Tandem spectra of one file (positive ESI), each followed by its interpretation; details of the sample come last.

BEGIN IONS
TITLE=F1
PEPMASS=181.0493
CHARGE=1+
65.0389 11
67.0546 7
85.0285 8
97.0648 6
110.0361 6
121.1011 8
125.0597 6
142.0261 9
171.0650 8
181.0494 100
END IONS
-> Low-mass fragments fit 125.0597 C7H9O2+, 85.0285 C4H5O2+, 67.0546 C5H7+, 65.0389 C5H5+. Retention 3.6 min.

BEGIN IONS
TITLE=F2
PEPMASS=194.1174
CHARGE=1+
58.0656 8 C3H8N+
82.0652 9 C5H8N+
133.1012 9 C10H13+ loss of CH3NO2
135.0440 29 C8H7O2+ loss of C3H9N
135.1167 10 C10H15+ loss of CHNO2
138.0549 35 C7H8NO2+ loss of C4H8
145.0283 10
148.1118 12 C10H14N+ loss of CH2O2
177.0547 13
194.1174 100 C11H16NO2+ (precursor)
END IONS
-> Ion C11H16NO2+, likely [M+H]+ of C11H15NO2; structure open. Retention 3.6 min.
Possible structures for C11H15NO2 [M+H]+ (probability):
0.20 Isobutamben, CC(C)COC(=O)c1ccc(N)cc1
0.80 none of these

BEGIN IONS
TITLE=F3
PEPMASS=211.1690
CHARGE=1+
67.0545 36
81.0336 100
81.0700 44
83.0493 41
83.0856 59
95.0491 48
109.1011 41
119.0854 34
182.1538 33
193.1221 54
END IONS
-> Low-mass fragments fit 109.1011 C8H13+, 95.0491 C6H7O+, 83.0856 C6H11+, 83.0493 C5H7O+, 81.0700 C6H9+, 81.0336 C5H5O+, 67.0545 C5H7+. Retention 3.6 min.

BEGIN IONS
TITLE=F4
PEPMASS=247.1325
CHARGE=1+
91.0543 27 C7H7+
105.0701 33 C8H9+
107.0854 26 C8H11+
131.0852 26 C10H11+
135.0441 32 C8H7O2+
145.1011 30 C11H13+
202.1587 30
229.1584 26
230.1543 70
247.1321 100 C15H19O3+ (precursor)
END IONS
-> The ion is C15H19O3+. Retention 3.6 min.

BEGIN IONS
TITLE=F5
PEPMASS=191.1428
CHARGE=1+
103.0540 33 C8H7+ loss of C5H12O
107.0857 26 C8H11+ loss of C5H8O
121.1013 33 C9H13+ loss of C4H6O
131.0489 29
131.0854 50 C10H11+ loss of C3H8O
145.1012 45 C11H13+ loss of C2H6O
146.0599 100
163.0752 31
173.1324 25 C13H17+ loss of H2O
191.1428 96 C13H19O+ (precursor)
END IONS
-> The ion is C13H19O+. Retention 3.6 min.

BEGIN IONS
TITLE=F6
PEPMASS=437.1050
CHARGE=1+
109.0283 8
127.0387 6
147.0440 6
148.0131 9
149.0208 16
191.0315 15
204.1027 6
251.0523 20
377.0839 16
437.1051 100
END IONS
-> Losses from the precursor: C2H4O2 to 377.0839. Low-mass fragments fit 127.0387 C6H7O3+, 109.0283 C6H5O2+. Retention 3.6 min.

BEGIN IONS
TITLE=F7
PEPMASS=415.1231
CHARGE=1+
81.0336 17 C5H5O+
84.0808 9
86.0964 6
97.0284 7 C5H5O2+
109.0284 84 C6H5O2+
127.0390 100 C6H7O3+
169.0494 6 C8H9O4+
181.0495 63 C9H9O4+
254.1982 8
256.1894 7
END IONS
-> Ion formula probably C18H23O11+. Retention 3.6 min.

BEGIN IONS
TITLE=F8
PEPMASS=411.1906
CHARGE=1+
72.0810 5 C4H10N+
89.1073 6 C4H13N2+
145.0283 22 C9H5O2+
147.0440 43 C9H7O2+ coumaroyl acylium
177.0545 100 C10H9O3+ feruloyl acylium
218.1172 5 C13H16NO2+ from *CCCCNC(=O)C=Cc1ccc(O)cc1
235.1440 22 C13H19N2O2+ from *NCCCCNC(=O)C=Cc1ccc(O)cc1
265.1542 21 C14H21N2O3+
END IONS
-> [M+H]+ of C23H26N2O5, probably COc1cc(C=CC(=O)NCCCCNC(=O)C=Cc2ccc(O)cc2)ccc1O. Likely class: Cinnamic acids and derivatives. Retention 3.6 min.
Possible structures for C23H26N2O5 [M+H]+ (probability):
0.73 COc1cc(C=CC(=O)NCCCCNC(=O)C=Cc2ccc(O)cc2)ccc1O
0.04 Coumaroyl feruloylputrescine, COc1cc(C=CC(=O)N(CCCCN)C(=O)C=Cc2ccc(O)cc2)ccc1O
0.23 none of these

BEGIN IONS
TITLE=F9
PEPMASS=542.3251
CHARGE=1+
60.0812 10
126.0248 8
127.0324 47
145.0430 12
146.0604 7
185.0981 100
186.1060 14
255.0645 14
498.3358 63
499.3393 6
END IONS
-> Losses from the precursor: CO2 to 498.3358. Low-mass fragments fit 60.0812 C3H10N+. Retention 3.7 min.

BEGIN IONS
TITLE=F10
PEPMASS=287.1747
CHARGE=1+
130.0650 16 C9H8N+ indolylmethyl (quinolinium)
144.0806 18 C10H10N+
146.0599 17 C9H8NO+
168.0807 56 C12H10N+
188.0704 29 C11H10NO2+ loss of C6H13N
210.1276 36 C15H16N+ loss of C2H7NO2
214.1590 23 C15H20N+ loss of C2H3NO2
224.1434 38 C16H18N+ loss of CH5NO2
270.1485 100 C17H20NO2+ loss of NH3
271.1523 8
END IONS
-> [M+H]+ of C17H22N2O2, probably CCCCCC1NC(C(=O)O)Cc2c1[nH]c1ccccc21. Retention 3.7 min.
Possible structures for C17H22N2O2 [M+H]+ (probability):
0.70 CCCCCC1NC(C(=O)O)Cc2c1[nH]c1ccccc21
0.30 none of these

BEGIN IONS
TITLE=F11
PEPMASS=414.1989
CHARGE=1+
81.0701 6 C6H9+
86.0966 7 C5H12N+
95.0852 6 C7H11+
107.0856 6 C8H11+
154.0475 40 C5H9NNaO3+
181.0496 19 C9H9O4+
221.1260 15 C10H18N2NaO2+
253.1950 7 C19H25+
267.1312 95 C11H20N2NaO4+
414.1991 100 C20H29N3NaO5+ (precursor)
END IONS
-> Ion C20H29N3NaO5+, likely [M+Na]+ of C20H29N3O5; structure open. Retention 3.7 min.

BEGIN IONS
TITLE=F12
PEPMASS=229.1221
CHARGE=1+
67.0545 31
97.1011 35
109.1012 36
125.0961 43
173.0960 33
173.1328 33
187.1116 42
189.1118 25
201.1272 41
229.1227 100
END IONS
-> Losses from the precursor: CO to 201.1272, C2H2O to 187.1116. Low-mass fragments fit 173.1328 C13H17+, 109.1012 C8H13+, 97.1011 C7H13+, 67.0545 C5H7+. Retention 3.7 min.

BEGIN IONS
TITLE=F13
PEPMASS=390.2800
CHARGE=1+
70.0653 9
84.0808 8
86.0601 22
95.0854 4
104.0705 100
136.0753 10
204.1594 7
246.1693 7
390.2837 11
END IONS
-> Low-mass fragments fit 104.0705 C4H10NO2+, 86.0601 C4H8NO+, 84.0808 C5H10N+, 70.0653 C4H8N+. Retention 3.7 min.

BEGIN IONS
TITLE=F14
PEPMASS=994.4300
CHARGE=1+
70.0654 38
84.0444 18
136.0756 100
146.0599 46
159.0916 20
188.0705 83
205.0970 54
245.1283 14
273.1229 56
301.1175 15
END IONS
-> Low-mass fragments fit 159.0916 C10H11N2+, 136.0756 C8H10NO+, 84.0444 C4H6NO+, 70.0654 C4H8N+. Retention 3.7 min.

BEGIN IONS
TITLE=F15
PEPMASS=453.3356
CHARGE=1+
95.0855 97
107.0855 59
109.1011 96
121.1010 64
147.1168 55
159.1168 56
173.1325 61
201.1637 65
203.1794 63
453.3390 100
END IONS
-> Low-mass fragments fit 173.1325 C13H17+, 159.1168 C12H15+, 147.1168 C11H15+, 121.1010 C9H13+, 109.1011 C8H13+, 107.0855 C8H11+, 95.0855 C7H11+. Retention 3.7 min.

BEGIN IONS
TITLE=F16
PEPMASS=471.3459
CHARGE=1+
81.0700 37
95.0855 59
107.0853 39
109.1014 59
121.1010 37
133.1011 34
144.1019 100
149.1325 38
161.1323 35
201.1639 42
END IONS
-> Low-mass fragments fit 161.1323 C12H17+, 149.1325 C11H17+, 144.1019 C7H14NO2+, 133.1011 C10H13+, 121.1010 C9H13+, 109.1014 C8H13+, 107.0853 C8H11+, 95.0855 C7H11+, 81.0700 C6H9+. Retention 3.7 min.

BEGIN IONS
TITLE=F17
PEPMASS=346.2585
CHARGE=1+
60.0448 100 C2H6NO+
99.0804 6 C6H11O+
142.1224 6 C8H16NO+
144.0808 8 C10H10N+
155.1070 5 C9H15O2+
160.1331 9 C8H18NO2+
173.1171 12 C9H17O3+
196.1326 6
211.1328 8
346.2603 10 C18H36NO5+ (precursor)
END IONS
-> Ion C18H36NO5+, likely [M+H]+ of C18H35NO5; structure open. A better scan would help confirm this. Retention 3.7 min.

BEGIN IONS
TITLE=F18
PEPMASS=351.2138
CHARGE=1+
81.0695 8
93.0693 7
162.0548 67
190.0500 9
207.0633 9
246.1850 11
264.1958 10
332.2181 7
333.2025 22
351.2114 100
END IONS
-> Losses from the precursor: H2O to 333.2025. Low-mass fragments fit 93.0693 C7H9+, 81.0695 C6H9+. Retention 3.7 min.

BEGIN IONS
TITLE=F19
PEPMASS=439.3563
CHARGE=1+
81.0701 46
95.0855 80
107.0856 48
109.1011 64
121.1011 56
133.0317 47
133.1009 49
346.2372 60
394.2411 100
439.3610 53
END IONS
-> Low-mass fragments fit 133.1009 C10H13+, 121.1011 C9H13+, 109.1011 C8H13+, 107.0856 C8H11+, 95.0855 C7H11+, 81.0701 C6H9+. Retention 3.8 min.

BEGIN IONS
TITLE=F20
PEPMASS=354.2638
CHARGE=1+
70.0654 5 C4H8N+
112.0755 5 C6H10NO+
145.0285 10 C9H5O2+
154.1227 4 C9H16NO+
172.1332 5 C9H18NO2+
177.0545 25 C10H9O3+
178.0580 10
240.1595 25 C13H22NO3+
336.2537 6 C20H34NO3+ loss of H2O
354.2641 100 C20H36NO4+ (precursor)
END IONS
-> Ion formula probably C20H36NO4+. Retention 3.8 min.

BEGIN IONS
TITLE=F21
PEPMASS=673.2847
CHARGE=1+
70.0655 43 C4H8N+
84.0810 9 C5H10N+
86.0963 34 C5H12N+
120.0808 10 C8H10N+
255.0649 17
271.0596 10
285.0749 100
286.0786 9
361.1154 18
641.2583 9 C33H38N4NaO8+ loss of CH4O
END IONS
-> Ion formula probably C34H42N4NaO9+. The call may need more than this one scan. Retention 3.8 min.

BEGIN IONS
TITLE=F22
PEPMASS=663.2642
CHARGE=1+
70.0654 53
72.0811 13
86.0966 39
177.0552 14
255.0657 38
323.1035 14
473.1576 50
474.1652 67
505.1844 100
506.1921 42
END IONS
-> Low-mass fragments fit 86.0966 C5H12N+, 72.0811 C4H10N+, 70.0654 C4H8N+. Retention 3.8 min.

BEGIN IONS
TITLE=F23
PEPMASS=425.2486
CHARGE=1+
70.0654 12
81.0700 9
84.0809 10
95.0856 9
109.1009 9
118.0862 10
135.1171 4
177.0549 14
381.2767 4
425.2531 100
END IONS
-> Low-mass fragments fit 135.1171 C10H15+, 118.0862 C5H12NO2+, 109.1009 C8H13+, 95.0856 C7H11+, 84.0809 C5H10N+, 81.0700 C6H9+, 70.0654 C4H8N+. Retention 3.8 min.

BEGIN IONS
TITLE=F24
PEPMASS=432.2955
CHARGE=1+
60.0448 9 C2H6NO+
86.0602 8 C4H8NO+
87.0441 11 C4H7O2+
127.0389 24 C6H7O3+
128.0705 31 C6H10NO2+
146.0811 100 C6H12NO3+
216.1593 8 C11H22NO3+
246.1699 16 C12H24NO4+
271.2052 13 C19H27O+
432.2939 21 C22H42NO7+ (precursor)
END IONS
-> Ion formula probably C22H42NO7+. Retention 3.8 min.

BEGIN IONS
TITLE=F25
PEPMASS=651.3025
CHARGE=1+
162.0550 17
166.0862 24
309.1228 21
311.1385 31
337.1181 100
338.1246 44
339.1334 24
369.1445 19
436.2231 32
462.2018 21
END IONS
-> Unassigned. Retention 3.8 min.

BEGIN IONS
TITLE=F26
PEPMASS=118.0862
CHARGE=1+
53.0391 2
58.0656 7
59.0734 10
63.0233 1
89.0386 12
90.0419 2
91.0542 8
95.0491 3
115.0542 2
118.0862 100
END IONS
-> The ion is C5H12NO2+. Retention 3.8 min.

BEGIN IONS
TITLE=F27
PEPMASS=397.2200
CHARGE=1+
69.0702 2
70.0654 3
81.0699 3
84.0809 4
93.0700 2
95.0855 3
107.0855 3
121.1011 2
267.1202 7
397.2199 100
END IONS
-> Low-mass fragments fit 121.1011 C9H13+, 107.0855 C8H11+, 95.0855 C7H11+, 93.0700 C7H9+, 84.0809 C5H10N+, 81.0699 C6H9+, 70.0654 C4H8N+, 69.0702 C5H9+. Retention 3.8 min.

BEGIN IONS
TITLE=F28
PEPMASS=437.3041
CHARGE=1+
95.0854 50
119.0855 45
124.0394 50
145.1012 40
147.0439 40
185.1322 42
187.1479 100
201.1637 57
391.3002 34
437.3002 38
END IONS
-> Ranked ion formulas (unconfirmed): C21H45N2O5S+ 0.14. Losses from the precursor: CH2O2 to 391.3002. Low-mass fragments fit 145.1012 C11H13+, 124.0394 C6H6NO2+, 119.0855 C9H11+, 95.0854 C7H11+. Retention 3.8 min.

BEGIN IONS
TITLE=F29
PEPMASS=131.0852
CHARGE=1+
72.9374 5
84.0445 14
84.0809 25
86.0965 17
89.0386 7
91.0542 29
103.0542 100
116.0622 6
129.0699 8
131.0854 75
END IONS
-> Losses from the precursor: C2H4 to 103.0542. Low-mass fragments fit 129.0699 C10H9+, 103.0542 C8H7+, 91.0542 C7H7+, 89.0386 C7H5+. Retention 3.8 min.

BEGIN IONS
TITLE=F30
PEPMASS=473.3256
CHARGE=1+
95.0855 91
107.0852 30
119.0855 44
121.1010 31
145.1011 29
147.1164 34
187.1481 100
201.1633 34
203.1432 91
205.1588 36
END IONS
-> Low-mass fragments fit 147.1164 C11H15+, 145.1011 C11H13+, 121.1010 C9H13+, 119.0855 C9H11+, 107.0852 C8H11+, 95.0855 C7H11+. Retention 3.8 min.

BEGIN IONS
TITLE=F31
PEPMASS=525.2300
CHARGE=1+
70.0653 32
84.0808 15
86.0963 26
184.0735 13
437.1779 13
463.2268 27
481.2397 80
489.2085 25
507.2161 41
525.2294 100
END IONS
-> Losses from the precursor: 2 H2O to 489.2085, CO2 to 481.2397. Low-mass fragments fit 86.0963 C5H12N+, 84.0808 C5H10N+, 70.0653 C4H8N+. Retention 3.8 min.

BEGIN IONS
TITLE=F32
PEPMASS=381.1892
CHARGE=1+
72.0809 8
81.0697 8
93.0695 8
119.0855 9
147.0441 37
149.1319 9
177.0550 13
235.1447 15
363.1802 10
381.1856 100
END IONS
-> Ranked ion formulas (unconfirmed): C19H26N4NaO3+ 0.08. Low-mass fragments fit 149.1319 C11H17+, 119.0855 C9H11+, 93.0695 C7H9+, 81.0697 C6H9+, 72.0809 C4H10N+. Retention 3.8 min.

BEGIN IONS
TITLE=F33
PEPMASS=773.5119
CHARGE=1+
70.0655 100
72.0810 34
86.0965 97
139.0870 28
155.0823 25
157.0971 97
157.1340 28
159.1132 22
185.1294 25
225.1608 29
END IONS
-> Low-mass fragments fit 159.1132 C7H15N2O2+, 157.1340 C8H17N2O+, 157.0971 C7H13N2O2+, 139.0870 C7H11N2O+, 86.0965 C5H12N+, 72.0810 C4H10N+, 70.0655 C4H8N+. Retention 3.9 min.

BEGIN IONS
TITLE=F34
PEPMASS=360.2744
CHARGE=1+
59.0370 5
74.0603 100 C3H8NO+
84.0810 5 C5H10N+
155.1066 5 C9H15O2+
173.1173 7 C9H17O3+
174.1489 17 C9H20NO2+
246.1696 21 C12H24NO4+
360.2773 14 C19H38NO5+ (precursor)
END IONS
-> Ion formula probably C19H38NO5+. A better scan would help confirm this. Retention 3.9 min.

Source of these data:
Source given for the study: C57BL/6N
Acquired on: Q Exactive
Preparation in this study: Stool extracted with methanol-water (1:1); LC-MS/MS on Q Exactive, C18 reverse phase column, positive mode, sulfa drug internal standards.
Sample: latitude and longitude as deposited: 42.06 N, 87.67 W; extract: methanol-water (1:1); material: control food; method: C18 reverse phase, positive mode, Q Exactive; time: necropsy
Study: ONR Primary - Stool
Tags: sleep, GNPS, ONR, Stool, Metabolomics
Accession: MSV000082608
